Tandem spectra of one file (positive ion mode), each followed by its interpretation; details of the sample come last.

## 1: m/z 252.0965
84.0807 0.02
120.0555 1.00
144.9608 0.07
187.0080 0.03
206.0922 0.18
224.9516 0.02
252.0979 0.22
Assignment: Mass differences fit CH2O2 to 206.0922, C5H8O4 to 120.0555. By mass alone: 120.0555 C6H6N3+. Formula candidates: C11H14N3O4+, score 0.26. It comes off at 3.8 min.

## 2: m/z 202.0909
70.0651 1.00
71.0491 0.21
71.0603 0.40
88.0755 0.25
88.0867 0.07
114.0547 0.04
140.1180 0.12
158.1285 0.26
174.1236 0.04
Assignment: By mass alone: 88.0755 C4H10NO+, 71.0491 C4H7O+, 70.0651 C4H8N+. Often a marker: 70.0651 (proline immonium); isomers are possible. It comes off at 3.8 min.

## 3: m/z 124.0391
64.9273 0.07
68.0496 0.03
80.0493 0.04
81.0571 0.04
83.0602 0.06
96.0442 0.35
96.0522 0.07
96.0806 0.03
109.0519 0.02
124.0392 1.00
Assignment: Mass differences fit CO to 96.0442, CO2 to 80.0493. C6H6NO2+; most likely C6H5NO2 as [M+H]+. No structure assigned. A better scan would help confirm this. Confidence 0.90. It comes off at 3.8 min.
Chance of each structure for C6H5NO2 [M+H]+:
- nicotinic acid, O=C(O)c1cccnc1 0.34
- Isonicotinic acid, O=C(O)c1ccncc1 0.05
- something else 0.61

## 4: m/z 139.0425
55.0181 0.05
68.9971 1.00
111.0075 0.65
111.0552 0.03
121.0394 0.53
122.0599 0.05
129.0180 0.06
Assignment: No confident match or formula. It comes off at 3.7 min.

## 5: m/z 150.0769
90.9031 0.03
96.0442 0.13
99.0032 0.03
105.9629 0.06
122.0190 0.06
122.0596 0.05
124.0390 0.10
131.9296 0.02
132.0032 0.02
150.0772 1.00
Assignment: Mass differences fit 3 H2O to 96.0442. By mass alone: 122.0596 C7H8NO+, 96.0442 C5H6NO+. It comes off at 3.6 min.

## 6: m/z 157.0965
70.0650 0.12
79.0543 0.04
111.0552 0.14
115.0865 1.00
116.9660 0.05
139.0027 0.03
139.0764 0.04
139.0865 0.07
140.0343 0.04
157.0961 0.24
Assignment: Mass differences fit C2H2O to 115.0865, C2H6O to 111.0552. C7H13N2O2+; most likely C7H12N2O2 as [M+H]+. No structure assigned. Confidence 0.81. It comes off at 3.9 min.
Chance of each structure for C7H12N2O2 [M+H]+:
- CC(=O)NC1CCCNC1=O 0.17
- something else 0.83

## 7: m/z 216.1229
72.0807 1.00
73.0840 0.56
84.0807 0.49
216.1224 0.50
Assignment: Mass differences fit C5H8O4 to 84.0807. C10H18NO4+; most likely C10H17NO4 as [M+H]+. No structure assigned. Confidence 0.76. It comes off at 3.8 min.

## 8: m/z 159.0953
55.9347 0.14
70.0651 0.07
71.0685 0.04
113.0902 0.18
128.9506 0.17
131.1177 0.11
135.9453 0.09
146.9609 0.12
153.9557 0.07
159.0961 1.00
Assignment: Mass differences fit CH2O2 to 113.0902. Ion formula probably C6H12N3O2+. What was isolated is the M+1 isotope of that ion. It comes off at 3.6 min.

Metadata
Sample origin: Homo sapiens
Treatment: smokers
Method: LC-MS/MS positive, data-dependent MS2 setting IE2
Material: urine
Project: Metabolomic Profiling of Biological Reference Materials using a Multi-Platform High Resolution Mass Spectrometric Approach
